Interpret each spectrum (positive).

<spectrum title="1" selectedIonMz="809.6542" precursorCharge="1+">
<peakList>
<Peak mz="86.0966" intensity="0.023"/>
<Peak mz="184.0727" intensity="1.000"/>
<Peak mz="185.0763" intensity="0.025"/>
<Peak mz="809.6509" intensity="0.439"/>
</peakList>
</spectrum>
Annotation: Ion C47H90N2O6P+, likely [M+H]+ of C47H89N2O6P; structure open. Confidence 0.83. Retention 524 s.
Peaks: 809.6509: C47H90N2O6P+ precursor | 184.0727: C5H15NO4P+

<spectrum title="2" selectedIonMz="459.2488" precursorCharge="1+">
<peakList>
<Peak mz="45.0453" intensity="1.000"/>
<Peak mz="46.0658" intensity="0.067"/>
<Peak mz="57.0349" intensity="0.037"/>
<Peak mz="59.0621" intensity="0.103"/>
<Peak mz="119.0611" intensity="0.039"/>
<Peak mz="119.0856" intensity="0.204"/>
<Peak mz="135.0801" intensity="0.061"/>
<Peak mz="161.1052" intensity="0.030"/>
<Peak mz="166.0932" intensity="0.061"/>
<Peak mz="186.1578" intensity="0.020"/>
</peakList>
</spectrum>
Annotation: Fragments with one fitting formula: 119.0856 C9H11+, 46.0658 C2H8N+. Retention 511 s.

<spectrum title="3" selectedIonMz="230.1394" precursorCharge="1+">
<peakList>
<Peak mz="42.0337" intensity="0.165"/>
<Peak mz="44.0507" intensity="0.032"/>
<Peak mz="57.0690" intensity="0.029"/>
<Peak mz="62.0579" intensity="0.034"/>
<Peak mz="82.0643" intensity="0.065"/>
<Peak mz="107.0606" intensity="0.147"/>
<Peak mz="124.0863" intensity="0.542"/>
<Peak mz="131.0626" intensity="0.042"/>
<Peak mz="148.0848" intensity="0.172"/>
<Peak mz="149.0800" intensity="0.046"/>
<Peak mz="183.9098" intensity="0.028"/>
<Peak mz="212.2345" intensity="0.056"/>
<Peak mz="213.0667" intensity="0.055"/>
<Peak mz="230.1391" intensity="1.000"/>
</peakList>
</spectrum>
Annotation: Tentative composition C12H16N5+. The call may need more than this one scan. Confidence 0.79. Retention 499 s.
Peaks: 230.1391: C12H16N5+ precursor | 124.0863: C6H10N3+ | 107.0606: C6H7N2+ | 82.0643: C5H8N+ | 57.0690: C4H9+ | 42.0337: C2H4N+

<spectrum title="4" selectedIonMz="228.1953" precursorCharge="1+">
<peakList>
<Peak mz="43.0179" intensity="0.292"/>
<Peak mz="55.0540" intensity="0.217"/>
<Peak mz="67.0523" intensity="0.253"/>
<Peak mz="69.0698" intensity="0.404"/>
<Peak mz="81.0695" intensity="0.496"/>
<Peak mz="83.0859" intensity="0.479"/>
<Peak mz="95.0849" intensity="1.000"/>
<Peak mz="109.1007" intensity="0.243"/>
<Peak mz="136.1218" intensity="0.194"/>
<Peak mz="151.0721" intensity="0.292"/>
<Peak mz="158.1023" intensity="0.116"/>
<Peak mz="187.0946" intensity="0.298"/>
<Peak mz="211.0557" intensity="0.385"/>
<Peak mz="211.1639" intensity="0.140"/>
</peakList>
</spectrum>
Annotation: The ion is C13H26NO2+. A better scan would help confirm this. Confidence 0.96. Retention 434 s.
Peaks: 109.1007: C8H13+ | 95.0849: C7H11+ | 83.0859: C6H11+ | 81.0695: C6H9+ | 69.0698: C5H9+ | 55.0540: C4H7+ | 43.0179: C2H3O+

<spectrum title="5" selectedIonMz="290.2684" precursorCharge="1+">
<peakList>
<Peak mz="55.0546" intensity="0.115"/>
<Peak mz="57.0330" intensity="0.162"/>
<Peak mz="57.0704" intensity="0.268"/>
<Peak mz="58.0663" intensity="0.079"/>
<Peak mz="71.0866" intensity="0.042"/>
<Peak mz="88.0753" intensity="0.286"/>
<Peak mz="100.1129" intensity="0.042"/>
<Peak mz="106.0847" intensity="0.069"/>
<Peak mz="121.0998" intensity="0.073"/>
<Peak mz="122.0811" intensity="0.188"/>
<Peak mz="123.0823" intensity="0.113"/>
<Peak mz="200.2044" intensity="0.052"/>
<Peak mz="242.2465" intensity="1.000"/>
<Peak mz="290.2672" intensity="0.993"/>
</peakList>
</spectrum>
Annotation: [M+H]+ of C16H35NO3; a weak lead is N,N-bis(2-hydroxyethyl)dodecan-1-amine oxide, CCCCCCCCCCCC[N+]([O-])(CCO)CCO or something close to it. Class: Organonitrogen compounds. Confidence 0.63. Retention 457 s.
Peaks: 290.2672: C16H36NO3+ precursor | 242.2465: C15H32NO+ (loss of CH4O2) | 122.0811: C4H12NO3+ | 88.0753: C4H10NO+ | 57.0704: C4H9+ | 57.0330: C3H5O+ | 55.0546: C4H7+
Structure candidates for C16H35NO3 [M+H]+, most likely first: N,N-bis(2-hydroxyethyl)dodecan-1-amine oxide, CCCCCCCCCCCC[N+]([O-])(CCO)CCO 0.63 | other 0.37

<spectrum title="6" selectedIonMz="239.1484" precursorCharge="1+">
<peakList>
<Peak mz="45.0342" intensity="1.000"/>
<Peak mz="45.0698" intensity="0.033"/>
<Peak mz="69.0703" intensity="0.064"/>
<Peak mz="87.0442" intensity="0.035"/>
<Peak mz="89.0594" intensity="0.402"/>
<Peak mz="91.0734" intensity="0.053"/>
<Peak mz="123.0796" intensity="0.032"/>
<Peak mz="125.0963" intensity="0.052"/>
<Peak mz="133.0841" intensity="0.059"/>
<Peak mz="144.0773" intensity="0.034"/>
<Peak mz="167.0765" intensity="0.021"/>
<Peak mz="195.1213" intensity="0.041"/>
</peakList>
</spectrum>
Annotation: [M+H]+ of C10H22O6; probably pentaethylene glycol, OCCOCCOCCOCCOCCO or a near isomer. Confidence 0.78. Retention 521 s.
Peaks: 195.1213: C8H19O5+ (loss of C2H4O) | 125.0963: C8H13O+ | 89.0594: C4H9O2+ | 69.0703: C5H9+ | 45.0342: C2H5O+
Structure candidates for C10H22O6 [M+H]+, most likely first: pentaethylene glycol, OCCOCCOCCOCCOCCO 0.32 | other 0.68

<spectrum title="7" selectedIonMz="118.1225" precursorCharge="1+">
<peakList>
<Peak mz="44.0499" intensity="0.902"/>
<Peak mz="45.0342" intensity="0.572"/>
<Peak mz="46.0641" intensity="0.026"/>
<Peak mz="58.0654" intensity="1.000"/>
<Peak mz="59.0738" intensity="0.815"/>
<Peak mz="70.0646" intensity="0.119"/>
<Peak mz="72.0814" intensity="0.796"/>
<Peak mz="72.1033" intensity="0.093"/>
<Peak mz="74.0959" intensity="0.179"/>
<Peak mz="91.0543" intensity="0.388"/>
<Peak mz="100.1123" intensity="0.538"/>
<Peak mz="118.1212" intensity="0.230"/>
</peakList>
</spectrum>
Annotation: Likely N,N-Diethylethanolamine, CCN(CC)CCO (C6H15NO, [M+H]+). Class: Organonitrogen compounds. Confidence 0.79. Retention 472 s.
Peaks: 118.1212: C6H16NO+ precursor | 100.1123: C6H14N+ (loss of H2O) | 74.0959: C4H12N+ (loss of C2H4O) | 72.0814: C4H10N+ (loss of C2H6O) | 70.0646: C4H8N+ (loss of C2H8O) | 58.0654: C3H8N+ (loss of C3H8O) | 45.0342: C2H5O+ (loss of C4H11N) | 44.0499: C2H6N+ (loss of C4H10O)
Structure candidates for C6H15NO [M+H]+, most likely first: N,N-Diethylethanolamine, CCN(CC)CCO 0.79 | other 0.21

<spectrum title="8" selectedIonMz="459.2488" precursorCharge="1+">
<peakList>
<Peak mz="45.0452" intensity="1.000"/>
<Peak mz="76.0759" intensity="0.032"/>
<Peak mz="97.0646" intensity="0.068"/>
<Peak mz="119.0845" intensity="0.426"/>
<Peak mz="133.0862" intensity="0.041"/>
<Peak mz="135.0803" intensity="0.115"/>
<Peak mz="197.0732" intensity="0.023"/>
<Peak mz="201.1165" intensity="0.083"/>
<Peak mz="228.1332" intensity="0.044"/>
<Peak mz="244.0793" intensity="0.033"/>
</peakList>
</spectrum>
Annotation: Fragments with one fitting formula: 135.0803 C9H11O+, 119.0845 C9H11+. Retention 442 s.

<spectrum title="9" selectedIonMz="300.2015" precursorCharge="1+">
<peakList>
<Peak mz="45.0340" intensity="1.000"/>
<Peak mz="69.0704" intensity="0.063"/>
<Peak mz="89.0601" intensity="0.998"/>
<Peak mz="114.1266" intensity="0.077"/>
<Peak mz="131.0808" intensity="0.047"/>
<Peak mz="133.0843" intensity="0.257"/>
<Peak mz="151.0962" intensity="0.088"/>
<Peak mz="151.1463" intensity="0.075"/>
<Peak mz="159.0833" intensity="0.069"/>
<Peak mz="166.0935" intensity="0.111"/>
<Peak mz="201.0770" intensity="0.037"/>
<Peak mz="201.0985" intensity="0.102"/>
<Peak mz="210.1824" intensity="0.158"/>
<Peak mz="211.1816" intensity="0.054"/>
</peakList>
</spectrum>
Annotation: Likely Hexaethylene glycol, OCCOCCOCCOCCOCCOCCO (C12H26O7, [M+NH4]+). Confidence 0.88. Retention 451 s.
Peaks: 151.0962: C6H15O4+ (*OCCOCCOCCO) | 89.0601: C4H9O2+ (*CCOCCO) | 69.0704: C5H9+ | 45.0340: C2H5O+
Structure candidates for C12H26O7 [M+NH4]+, most likely first: Hexaethylene glycol, OCCOCCOCCOCCOCCOCCO 0.88 | other 0.12

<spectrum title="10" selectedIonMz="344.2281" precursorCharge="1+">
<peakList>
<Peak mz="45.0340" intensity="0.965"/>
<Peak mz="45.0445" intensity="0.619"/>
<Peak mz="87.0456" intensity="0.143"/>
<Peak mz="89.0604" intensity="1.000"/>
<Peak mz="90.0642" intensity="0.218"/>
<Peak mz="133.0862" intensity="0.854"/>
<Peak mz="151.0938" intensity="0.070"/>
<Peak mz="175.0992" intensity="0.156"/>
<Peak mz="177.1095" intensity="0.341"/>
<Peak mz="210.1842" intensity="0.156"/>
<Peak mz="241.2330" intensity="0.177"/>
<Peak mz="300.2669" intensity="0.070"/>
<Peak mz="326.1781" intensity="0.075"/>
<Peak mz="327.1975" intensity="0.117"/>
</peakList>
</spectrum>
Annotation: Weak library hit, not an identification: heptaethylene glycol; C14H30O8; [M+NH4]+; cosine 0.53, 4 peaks. Fragments with one fitting formula: 133.0862 C6H13O3+, 89.0604 C4H9O2+, 45.0340 C2H5O+. Retention 438 s.

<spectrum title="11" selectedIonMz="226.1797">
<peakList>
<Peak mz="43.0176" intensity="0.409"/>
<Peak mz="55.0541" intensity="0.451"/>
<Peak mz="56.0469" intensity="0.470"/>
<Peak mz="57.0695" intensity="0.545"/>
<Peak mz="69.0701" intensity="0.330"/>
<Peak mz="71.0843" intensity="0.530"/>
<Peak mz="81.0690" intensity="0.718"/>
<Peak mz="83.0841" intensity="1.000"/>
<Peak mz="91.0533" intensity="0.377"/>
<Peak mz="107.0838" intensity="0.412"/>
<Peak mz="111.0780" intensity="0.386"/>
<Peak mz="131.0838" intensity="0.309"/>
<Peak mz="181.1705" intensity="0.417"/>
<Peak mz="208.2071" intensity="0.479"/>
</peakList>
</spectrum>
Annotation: The ion is C13H24NO2+. Retention 490 s.

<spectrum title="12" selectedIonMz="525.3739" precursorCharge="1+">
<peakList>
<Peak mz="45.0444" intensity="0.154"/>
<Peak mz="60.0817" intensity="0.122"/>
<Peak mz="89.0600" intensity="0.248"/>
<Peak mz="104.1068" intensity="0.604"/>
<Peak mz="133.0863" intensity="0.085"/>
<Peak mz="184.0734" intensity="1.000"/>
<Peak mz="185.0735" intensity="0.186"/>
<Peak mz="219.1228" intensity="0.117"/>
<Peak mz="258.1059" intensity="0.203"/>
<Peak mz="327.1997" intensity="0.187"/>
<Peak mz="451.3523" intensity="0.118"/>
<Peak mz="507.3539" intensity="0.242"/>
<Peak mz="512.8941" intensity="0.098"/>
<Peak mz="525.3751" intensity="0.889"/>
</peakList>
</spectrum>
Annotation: The ion is C26H55NO7P+. What was isolated is the M+1 isotope of that ion. Confidence 0.96. Retention 449 s.

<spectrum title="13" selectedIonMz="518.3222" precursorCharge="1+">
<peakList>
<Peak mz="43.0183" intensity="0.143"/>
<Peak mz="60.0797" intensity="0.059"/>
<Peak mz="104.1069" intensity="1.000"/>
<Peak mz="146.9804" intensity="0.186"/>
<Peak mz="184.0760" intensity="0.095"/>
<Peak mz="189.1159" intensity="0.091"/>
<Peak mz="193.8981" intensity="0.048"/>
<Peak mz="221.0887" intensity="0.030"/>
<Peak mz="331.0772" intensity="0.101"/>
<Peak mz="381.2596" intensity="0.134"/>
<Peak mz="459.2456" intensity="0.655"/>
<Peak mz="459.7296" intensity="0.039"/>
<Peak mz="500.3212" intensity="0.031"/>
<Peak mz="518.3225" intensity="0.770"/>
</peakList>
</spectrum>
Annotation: Tentatively the lipid LPC 16:0 (C24H50NO7P, [M+Na]+). Confidence 0.52. Retention 434 s.
Peaks: 518.3225: C24H50NNaO7P+ precursor | 459.2456: C21H41NaO7P+ (loss of C3H9N) | 184.0760: C12H10NO+ | 104.1069: C5H14NO+ | 60.0797: C3H10N+ | 43.0183: C2H3O+

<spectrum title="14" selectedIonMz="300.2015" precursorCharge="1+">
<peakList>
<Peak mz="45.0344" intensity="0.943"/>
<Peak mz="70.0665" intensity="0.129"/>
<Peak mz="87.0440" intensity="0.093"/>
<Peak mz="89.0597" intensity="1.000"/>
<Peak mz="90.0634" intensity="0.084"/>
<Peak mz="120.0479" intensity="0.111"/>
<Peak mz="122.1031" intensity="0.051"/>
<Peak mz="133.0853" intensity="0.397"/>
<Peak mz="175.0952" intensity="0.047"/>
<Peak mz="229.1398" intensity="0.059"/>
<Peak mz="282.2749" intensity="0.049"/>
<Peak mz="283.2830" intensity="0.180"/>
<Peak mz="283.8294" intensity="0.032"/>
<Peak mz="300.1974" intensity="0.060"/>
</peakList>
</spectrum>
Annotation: Likely Hexaethylene glycol, OCCOCCOCCOCCOCCOCCO (C12H26O7, [M+NH4]+). Confidence 0.88. Retention 490 s.
Peaks: 300.1974: C12H30NO7+ precursor | 133.0853: C6H13O3+ (*CCOCCOCCO) | 89.0597: C4H9O2+ (*CCOCCO) | 87.0440: C4H7O2+
Structure candidates for C12H26O7 [M+NH4]+, most likely first: Hexaethylene glycol, OCCOCCOCCOCCOCCOCCO 0.88 | other 0.12

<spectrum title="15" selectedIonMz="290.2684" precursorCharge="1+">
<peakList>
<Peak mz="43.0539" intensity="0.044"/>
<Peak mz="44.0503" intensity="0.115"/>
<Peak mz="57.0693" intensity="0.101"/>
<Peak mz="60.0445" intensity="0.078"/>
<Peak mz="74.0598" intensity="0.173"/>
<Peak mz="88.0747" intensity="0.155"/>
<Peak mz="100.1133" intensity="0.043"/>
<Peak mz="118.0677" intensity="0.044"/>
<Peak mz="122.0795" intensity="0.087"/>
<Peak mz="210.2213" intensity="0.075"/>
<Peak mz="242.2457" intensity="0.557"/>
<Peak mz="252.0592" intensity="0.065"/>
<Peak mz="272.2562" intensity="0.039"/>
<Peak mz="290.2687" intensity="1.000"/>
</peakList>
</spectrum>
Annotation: Tentative composition C16H36NO3+. Retention 494 s.

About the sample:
Species: Homo sapiens
MS platform: 6545 Q-TOF LC/MS
Dose: 2 uL injection
Data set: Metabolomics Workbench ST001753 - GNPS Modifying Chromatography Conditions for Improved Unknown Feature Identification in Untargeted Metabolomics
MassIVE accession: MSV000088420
